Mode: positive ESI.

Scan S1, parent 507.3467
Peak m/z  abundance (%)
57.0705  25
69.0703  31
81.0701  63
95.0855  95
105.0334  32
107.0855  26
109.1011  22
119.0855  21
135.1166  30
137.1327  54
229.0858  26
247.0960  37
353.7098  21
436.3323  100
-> Tentative composition C33H47O4+. (p = 0.60). RT 488 s.
Fragment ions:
436.3323 = C30H44O2+•
247.0960 = C14H15O4+
229.0858 = C14H13O3+
137.1327 = C10H17+
119.0855 = C9H11+
109.1011 = C8H13+
107.0855 = C8H11+
105.0334 = C7H5O+
95.0855 = C7H11+
81.0701 = C6H9+
69.0703 = C5H9+
57.0705 = C4H9+

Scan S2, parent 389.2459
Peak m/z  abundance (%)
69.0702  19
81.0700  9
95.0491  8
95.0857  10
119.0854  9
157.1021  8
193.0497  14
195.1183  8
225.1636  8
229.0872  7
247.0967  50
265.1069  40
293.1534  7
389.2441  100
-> Tentative composition C25H34NaO2+. This ion alone may not settle the call. RT 489 s.

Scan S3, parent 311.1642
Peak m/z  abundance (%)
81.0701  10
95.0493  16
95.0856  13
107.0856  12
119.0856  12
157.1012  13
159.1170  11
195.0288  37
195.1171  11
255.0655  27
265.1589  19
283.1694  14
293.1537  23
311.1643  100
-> The ion is C20H23O3+. (p = 0.97). RT 491 s.
Fragment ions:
311.1643 = C20H23O3+ (precursor)
293.1537 = C20H21O2+ (H2O lost)
283.1694 = C19H23O2+ (CO lost)
265.1589 = C19H21O+ (CH2O2 lost)
195.1171 = C15H15+
157.1012 = C12H13+
119.0856 = C9H11+
107.0856 = C8H11+
95.0856 = C7H11+
95.0493 = C6H7O+
81.0701 = C6H9+

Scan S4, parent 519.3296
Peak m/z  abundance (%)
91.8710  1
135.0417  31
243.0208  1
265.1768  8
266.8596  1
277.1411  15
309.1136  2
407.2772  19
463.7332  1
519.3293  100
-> Tentative composition C28H48NaO7+. This ion alone may not settle the call. (p = 0.89). RT 493 s.
Fragment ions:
519.3293 = C28H48NaO7+ (precursor)
407.2772 = C22H40NaO5+
277.1411 = C14H22NaO4+
265.1768 = C14H26NaO3+
135.0417 = C6H8NaO2+

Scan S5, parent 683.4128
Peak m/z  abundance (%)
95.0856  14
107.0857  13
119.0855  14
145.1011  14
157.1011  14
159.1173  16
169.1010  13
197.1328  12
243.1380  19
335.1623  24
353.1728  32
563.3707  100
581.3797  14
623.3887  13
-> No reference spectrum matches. Ranked ion formulas (unconfirmed): C33H64O12P+ (96% of fragment height); C38H60NaO9+ (96% of fragment height). Fragments with one fitting formula: 169.1010 C13H13+, 157.1011 C12H13+, 119.0855 C9H11+, 107.0857 C8H11+, 95.0856 C7H11+. RT 499 s.

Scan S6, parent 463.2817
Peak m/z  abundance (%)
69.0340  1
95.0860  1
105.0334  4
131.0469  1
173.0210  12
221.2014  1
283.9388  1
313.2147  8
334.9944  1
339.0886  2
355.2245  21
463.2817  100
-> Tentative composition C28H40NaO4+. (p = 0.74). RT 502 s.
Structure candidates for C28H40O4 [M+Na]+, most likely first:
Jiangxienone, CC(C)C(C)C=CC(C)C1CCC2C(=CC(=O)OC3(C)CCC=CC3=O)C(=O)CCC21C 0.46
none of these 0.54
Fragment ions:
463.2817 = C28H40NaO4+ (precursor)
355.2245 = C21H32NaO3+
313.2147 = C19H30NaO2+
173.0210 = C8H6NaO3+
131.0469 = C7H8NaO+
105.0334 = C7H5O+
69.0340 = C4H5O+

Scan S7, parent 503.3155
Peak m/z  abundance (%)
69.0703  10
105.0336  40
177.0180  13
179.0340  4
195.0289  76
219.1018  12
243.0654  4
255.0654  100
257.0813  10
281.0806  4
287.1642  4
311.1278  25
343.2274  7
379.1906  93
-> Tentative composition C33H43O4+. (p = 0.83). RT 502 s.
Fragment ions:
379.1906 = C24H27O4+
343.2274 = C22H31O3+
311.1278 = C19H19O4+
281.0806 = C17H13O4+
257.0813 = C15H13O4+
255.0654 = C15H11O4+
219.1018 = C13H15O3+
179.0340 = C9H7O4+
177.0180 = C9H5O4+
105.0336 = C7H5O+
69.0703 = C5H9+

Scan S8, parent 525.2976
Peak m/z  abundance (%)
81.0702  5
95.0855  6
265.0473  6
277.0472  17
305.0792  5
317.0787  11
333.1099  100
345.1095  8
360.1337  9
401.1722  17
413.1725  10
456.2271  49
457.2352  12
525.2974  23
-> Likely formula C33H42O4 ([M+Na]+, ion C33H42NaO4+). (p = 0.83). RT 503 s.
Structure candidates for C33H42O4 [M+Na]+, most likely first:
Nemorosone, CC(C)=CCC1=C(O)C2(CC=C(C)C)CC(CC=C(C)C)C(C)(C)C(C(=O)c3ccccc3)(C1=O)C2=O 0.07
7-epiclusianone, CC(C)=CCC1CC2(CC=C(C)C)C(=O)C(C(=O)c3ccccc3)=C(O)C(CC=C(C)C)(C2=O)C1(C)C 0.04
none of these 0.89
Fragment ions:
525.2974 = C33H42NaO4+ (precursor)
457.2352 = C28H34NaO4+ (C5H8 lost)
456.2271 = C28H33NaO4+•
413.1725 = C25H26NaO4+
401.1722 = C24H26NaO4+
345.1095 = C20H18NaO4+
333.1099 = C19H18NaO4+
317.0787 = C18H14NaO4+
305.0792 = C17H14NaO4+
277.0472 = C15H10NaO4+
265.0473 = C14H10NaO4+
95.0855 = C7H11+
81.0702 = C6H9+

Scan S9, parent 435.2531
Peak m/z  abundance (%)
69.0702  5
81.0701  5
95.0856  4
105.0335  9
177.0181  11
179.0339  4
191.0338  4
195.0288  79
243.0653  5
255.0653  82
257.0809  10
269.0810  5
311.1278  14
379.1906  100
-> Tentative composition C28H35O4+. (p = 0.80). RT 503 s.
Fragment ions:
379.1906 = C24H27O4+ (C4H8 lost)
311.1278 = C19H19O4+
269.0810 = C16H13O4+
257.0809 = C15H13O4+
255.0653 = C15H11O4+
243.0653 = C14H11O4+
191.0338 = C10H7O4+
179.0339 = C9H7O4+
177.0181 = C9H5O4+
105.0335 = C7H5O+
95.0856 = C7H11+
81.0701 = C6H9+
69.0702 = C5H9+

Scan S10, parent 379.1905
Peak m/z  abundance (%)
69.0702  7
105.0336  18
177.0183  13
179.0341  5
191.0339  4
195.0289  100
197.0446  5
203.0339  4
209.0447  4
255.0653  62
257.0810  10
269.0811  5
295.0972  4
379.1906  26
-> Tentative composition C24H27O4+. RT 504 s.

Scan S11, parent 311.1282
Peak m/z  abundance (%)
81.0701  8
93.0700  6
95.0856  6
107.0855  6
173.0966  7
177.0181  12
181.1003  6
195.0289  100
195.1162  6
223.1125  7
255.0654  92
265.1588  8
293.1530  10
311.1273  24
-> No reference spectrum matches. No confident formula. Neutral losses: C4H8 to 255.0654. Fragments with one fitting formula: 107.0855 C8H11+, 95.0856 C7H11+, 93.0700 C7H9+, 81.0701 C6H9+. RT 505 s.

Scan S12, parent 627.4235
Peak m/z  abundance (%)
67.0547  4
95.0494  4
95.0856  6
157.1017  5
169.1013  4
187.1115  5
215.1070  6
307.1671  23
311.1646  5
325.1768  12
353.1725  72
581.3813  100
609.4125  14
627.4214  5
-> Tentative composition C36H60NaO7+. (p = 0.54). RT 509 s.
Fragment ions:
627.4214 = C36H60NaO7+ (precursor)
609.4125 = C36H58NaO6+ (H2O lost)
581.3813 = C34H54NaO6+ (C2H6O lost)
353.1725 = C20H26NaO4+
325.1768 = C19H26NaO3+
311.1646 = C20H23O3+
307.1671 = C19H24NaO2+
215.1070 = C14H15O2+
187.1115 = C13H15O+
169.1013 = C13H13+
157.1017 = C12H13+
95.0856 = C7H11+
95.0494 = C6H7O+
67.0547 = C5H7+

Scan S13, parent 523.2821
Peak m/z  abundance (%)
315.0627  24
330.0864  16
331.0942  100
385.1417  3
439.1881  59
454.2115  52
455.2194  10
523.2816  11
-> Likely formula C33H40O4 ([M+Na]+, ion C33H40NaO4+). (p = 0.73). RT 510 s.
Structure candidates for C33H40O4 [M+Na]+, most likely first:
CC(C)=CCC1CC2(CC=C(C)C)C(=O)C3=C(OC(C)(C)C=C3)C(C(=O)c3ccccc3)(C2=O)C1(C)C 0.09
CC(C)=CCCC(C)=CCC1(CC=C(C)C)C(O)=C(C(=O)c2ccccc2)C(=O)C2=C1OC(C)(C)C=C2 (in silico) 0.07
C=C(C)C1CC23CC(CC=C(C)C)C(C)(C)C(CC=C(C)C)(C(=O)C(C(=O)c4ccccc4)=C2O1)C3=O 0.04
CC(C)=CCC1CC2(CC=C(C)C)C(=O)c3c(oc4ccccc4c3=O)C(CC=C(C)C)(C2=O)C1(C)C (in silico) 0.03
none of these 0.77
Fragment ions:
523.2816 = C33H40NaO4+ (precursor)
455.2194 = C28H32NaO4+ (C5H8 lost)
454.2115 = C28H31NaO4+•
439.1881 = C27H28NaO4+ (C6H12 lost)
331.0942 = C19H16NaO4+
330.0864 = C19H15NaO4+•
315.0627 = C18H12NaO4+

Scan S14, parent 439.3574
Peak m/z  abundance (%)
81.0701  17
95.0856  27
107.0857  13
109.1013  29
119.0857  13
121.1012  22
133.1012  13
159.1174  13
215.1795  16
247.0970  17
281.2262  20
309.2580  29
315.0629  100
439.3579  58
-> The ion is C30H47O2+. (p = 0.99). RT 510 s.
Fragment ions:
439.3579 = C30H47O2+ (precursor)
309.2580 = C23H33+
281.2262 = C21H29+
215.1795 = C16H23+
119.0857 = C9H11+
109.1013 = C8H13+
107.0857 = C8H11+
95.0856 = C7H11+
81.0701 = C6H9+

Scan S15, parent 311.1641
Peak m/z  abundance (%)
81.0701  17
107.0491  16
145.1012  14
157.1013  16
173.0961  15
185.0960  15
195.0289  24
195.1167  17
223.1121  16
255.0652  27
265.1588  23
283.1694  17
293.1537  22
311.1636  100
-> The ion is C20H23O3+. (p = 0.99). RT 515 s.
Fragment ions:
311.1636 = C20H23O3+ (precursor)
293.1537 = C20H21O2+ (H2O lost)
283.1694 = C19H23O2+ (CO lost)
265.1588 = C19H21O+ (CH2O2 lost)
223.1121 = C16H15O+ (C4H8O2 lost)
195.1167 = C15H15+
185.0960 = C13H13O+
173.0961 = C12H13O+
157.1013 = C12H13+
107.0491 = C7H7O+
81.0701 = C6H9+

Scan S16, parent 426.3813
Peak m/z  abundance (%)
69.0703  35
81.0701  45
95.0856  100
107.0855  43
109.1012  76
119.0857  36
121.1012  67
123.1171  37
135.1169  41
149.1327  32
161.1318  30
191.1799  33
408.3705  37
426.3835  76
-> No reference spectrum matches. No confident formula. Neutral losses: H2O to 408.3705. Fragments with one fitting formula: 149.1327 C11H17+, 123.1171 C9H15+, 119.0857 C9H11+, 109.1012 C8H13+, 107.0855 C8H11+, 95.0856 C7H11+, 81.0701 C6H9+, 69.0703 C5H9+. RT 519 s.

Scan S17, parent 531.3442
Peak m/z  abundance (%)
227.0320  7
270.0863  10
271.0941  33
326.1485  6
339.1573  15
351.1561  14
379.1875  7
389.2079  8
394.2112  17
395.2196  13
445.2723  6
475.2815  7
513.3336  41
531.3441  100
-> Likely formula C30H52O5 ([M+K]+, ion C30H52KO5+). This ion alone may not settle the call. (p = 0.72). RT 521 s.
Fragment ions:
531.3441 = C30H52KO5+ (precursor)
513.3336 = C30H50KO4+ (H2O lost)
475.2815 = C26H44KO5+ (C4H8 lost)
445.2723 = C25H42KO4+ (C5H10O lost)
395.2196 = C20H36KO5+
389.2079 = C21H34KO4+
379.1875 = C19H32KO5+
351.1561 = C17H28KO5+
339.1573 = C16H28KO5+
271.0941 = C11H20KO5+
227.0320 = C8H12KO5+

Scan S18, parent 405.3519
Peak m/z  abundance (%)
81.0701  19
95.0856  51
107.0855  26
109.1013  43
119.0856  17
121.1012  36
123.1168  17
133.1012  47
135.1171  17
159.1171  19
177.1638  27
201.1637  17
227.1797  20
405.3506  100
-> Tentative composition C30H45+. (p = 0.69). RT 522 s.
Fragment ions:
405.3506 = C30H45+ (precursor)
227.1797 = C17H23+
201.1637 = C15H21+
177.1638 = C13H21+
123.1168 = C9H15+
119.0856 = C9H11+
109.1013 = C8H13+
107.0855 = C8H11+
95.0856 = C7H11+
81.0701 = C6H9+

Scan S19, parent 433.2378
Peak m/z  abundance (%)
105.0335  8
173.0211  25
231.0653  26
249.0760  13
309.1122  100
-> Likely formula C28H32O4 ([M+H]+, ion C28H33O4+). Class: Benzene and substituted derivatives. (p = 0.88). RT 523 s.
Structure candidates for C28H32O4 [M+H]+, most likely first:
C=C(C)C(CC=C(C)C)Cc1c(O)c2c(c(C(=O)c3ccccc3)c1O)OC(C)(C)C=C2 (in silico) 0.04
CC(C)=CCCC(C)=CCc1c(O)c2c(c(C(=O)c3ccccc3)c1O)OC(C)(C)C=C2 (in silico) 0.04
CC(C)=CCCC(C)=CCc1c(O)c(C(=O)c2ccccc2)c(O)c2c1OC(C)(C)C=C2 (in silico) 0.03
none of these 0.89
Fragment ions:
309.1122 = C19H17O4+
231.0653 = C13H11O4+
105.0335 = C7H5O+

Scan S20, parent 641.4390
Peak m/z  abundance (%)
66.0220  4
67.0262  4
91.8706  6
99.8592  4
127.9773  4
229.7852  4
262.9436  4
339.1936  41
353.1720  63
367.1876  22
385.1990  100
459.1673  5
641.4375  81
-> Tentative composition C37H62NaO7+. (p = 0.76). RT 526 s.
Fragment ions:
641.4375 = C37H62NaO7+ (precursor)
385.1990 = C21H30NaO5+
367.1876 = C21H28NaO4+
353.1720 = C20H26NaO4+
339.1936 = C20H28NaO3+

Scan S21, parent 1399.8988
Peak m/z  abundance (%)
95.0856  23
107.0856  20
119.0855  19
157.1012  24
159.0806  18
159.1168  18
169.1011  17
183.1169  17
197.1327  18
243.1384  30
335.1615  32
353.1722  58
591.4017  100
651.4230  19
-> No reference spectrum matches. No confident formula. Fragments with one fitting formula: 169.1011 C13H13+, 157.1012 C12H13+, 119.0855 C9H11+, 107.0856 C8H11+, 95.0856 C7H11+. RT 530 s.

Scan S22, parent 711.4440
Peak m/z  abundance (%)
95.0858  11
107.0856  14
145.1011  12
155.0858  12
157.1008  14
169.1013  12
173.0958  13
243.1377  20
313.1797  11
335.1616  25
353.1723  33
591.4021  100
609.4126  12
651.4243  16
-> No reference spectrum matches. Ranked ion formulas (unconfirmed): C35H68O12P+ (96% of fragment height); C40H64NaO9+ (96% of fragment height). The first would be C35H67O12P as [M+H]+. If C35H68O12P+: assigned ions: 651.4243 C33H64O10P+, 609.4126 C31H62O9P+, 591.4021 C31H60O8P+, 353.1723 C15H30O7P+, 335.1616 C15H28O6P+, 313.1797 C20H25O3+, 243.1377 C16H19O2+, 173.0958 C12H13O+, 169.1013 C13H13+, 157.1008 C12H13+, 155.0858 C12H11+, 107.0856 C8H11+, 95.0858 C7H11+. Neutral losses: C2H4O2 to 651.4243. RT 531 s.

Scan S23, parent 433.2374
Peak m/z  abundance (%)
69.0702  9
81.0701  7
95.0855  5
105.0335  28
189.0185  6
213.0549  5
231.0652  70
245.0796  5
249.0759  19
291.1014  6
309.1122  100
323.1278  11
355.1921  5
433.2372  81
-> Likely formula C28H32O4 ([M+H]+, ion C28H33O4+). (p = 0.87). RT 546 s.
Structure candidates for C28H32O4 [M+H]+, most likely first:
C=C(C)C(CC=C(C)C)Cc1c(O)c2c(c(C(=O)c3ccccc3)c1O)OC(C)(C)C=C2 (in silico) 0.04
CC(C)=CCCC(C)=CCc1c(O)c2c(c(C(=O)c3ccccc3)c1O)OC(C)(C)C=C2 (in silico) 0.04
CC(C)=CCCC(C)=CCc1c(O)c(C(=O)c2ccccc2)c(O)c2c1OC(C)(C)C=C2 (in silico) 0.03
none of these 0.89
Fragment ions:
433.2372 = C28H33O4+ (precursor)
323.1278 = C20H19O4+
309.1122 = C19H17O4+
291.1014 = C19H15O3+
231.0652 = C13H11O4+
213.0549 = C13H9O3+
105.0335 = C7H5O+
95.0855 = C7H11+
81.0701 = C6H9+
69.0702 = C5H9+

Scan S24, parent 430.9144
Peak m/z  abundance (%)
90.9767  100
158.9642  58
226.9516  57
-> Reads as salt cluster ion (C6H6O12Na7+). (p = 0.84). RT 549 s.

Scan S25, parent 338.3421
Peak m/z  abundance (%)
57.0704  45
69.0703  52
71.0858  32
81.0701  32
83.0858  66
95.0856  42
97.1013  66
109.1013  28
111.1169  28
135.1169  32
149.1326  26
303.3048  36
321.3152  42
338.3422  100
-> Likely formula C22H43NO ([M+H]+, ion C22H44NO+). Class: Fatty Acyls. (p = 0.95). RT 549 s.
Fragment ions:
338.3422 = C22H44NO+ (precursor)
321.3152 = C22H41O+ (NH3 lost)
303.3048 = C22H39+ (H2O + NH3 lost)
149.1326 = C11H17+
111.1169 = C8H15+
109.1013 = C8H13+
97.1013 = C7H13+
95.0856 = C7H11+
83.0858 = C6H11+
81.0701 = C6H9+
71.0858 = C5H11+
69.0703 = C5H9+
57.0704 = C4H9+

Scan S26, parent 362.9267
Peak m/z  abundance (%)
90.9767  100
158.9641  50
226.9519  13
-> Reads as salt cluster ion (C5H5O10Na6+). (p = 0.94). RT 551 s.

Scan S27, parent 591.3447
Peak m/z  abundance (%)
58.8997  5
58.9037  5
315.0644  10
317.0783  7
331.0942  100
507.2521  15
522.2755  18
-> Tentative composition C38H48NaO4+. (p = 0.65). RT 554 s.
Fragment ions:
522.2755 = C33H39NaO4+•
507.2521 = C32H36NaO4+ (C6H12 lost)
331.0942 = C19H16NaO4+
317.0783 = C18H14NaO4+
315.0644 = C20H11O4+

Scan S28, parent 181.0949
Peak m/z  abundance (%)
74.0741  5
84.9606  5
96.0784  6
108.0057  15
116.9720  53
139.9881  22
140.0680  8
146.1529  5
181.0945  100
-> Tentative composition C7H14N2NaO2+. RT 556 s.

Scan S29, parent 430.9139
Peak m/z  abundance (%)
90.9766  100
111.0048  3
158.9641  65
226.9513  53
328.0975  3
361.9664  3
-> Reads as salt cluster ion (C6H6O12Na7+). (p = 0.84). RT 571 s.

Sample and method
Source given for the study: environmental samples
Mass spectrometer: Q Exactive
Method: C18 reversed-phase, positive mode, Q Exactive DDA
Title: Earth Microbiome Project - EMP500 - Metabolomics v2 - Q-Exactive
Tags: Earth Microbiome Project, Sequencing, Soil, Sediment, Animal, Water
